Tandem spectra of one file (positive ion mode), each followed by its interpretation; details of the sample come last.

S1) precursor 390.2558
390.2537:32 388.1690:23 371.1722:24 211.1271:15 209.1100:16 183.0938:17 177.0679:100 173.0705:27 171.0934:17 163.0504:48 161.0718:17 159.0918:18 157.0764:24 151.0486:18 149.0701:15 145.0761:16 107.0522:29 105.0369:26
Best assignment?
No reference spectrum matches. Formula: undetermined. Low-mass fragments fit 157.0764 C10H9N2+, 145.0761 C9H9N2+. tR 139 s.

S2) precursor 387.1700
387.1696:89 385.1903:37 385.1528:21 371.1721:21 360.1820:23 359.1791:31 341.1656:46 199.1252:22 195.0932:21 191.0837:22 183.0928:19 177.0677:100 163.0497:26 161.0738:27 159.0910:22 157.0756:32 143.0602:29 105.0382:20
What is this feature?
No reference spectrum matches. Formula: undetermined. Low-mass fragments fit 157.0756 C10H9N2+, 143.0602 C9H7N2+. tR 140 s.

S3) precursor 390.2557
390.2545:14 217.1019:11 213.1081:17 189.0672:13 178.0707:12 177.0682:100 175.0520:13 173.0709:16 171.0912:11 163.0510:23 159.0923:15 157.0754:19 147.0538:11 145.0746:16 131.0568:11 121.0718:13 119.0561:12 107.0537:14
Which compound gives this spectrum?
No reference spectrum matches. Formula: undetermined. Low-mass fragments fit 171.0912 C11H11N2+, 157.0754 C10H9N2+. tR 141 s.

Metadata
Source: Sarcophyton glaucum
Instrument: maXis
Material: soft coral tissue, dried
Extract: dichloromethane-methanol (1:1)
Latitude and longitude as deposited: 7.70 N, 134.56 E
Genotype: clade D
Method: C18 reverse phase, ESI positive, maXis
Title: Sarcophyton coral samples from Palau
Tags: coral
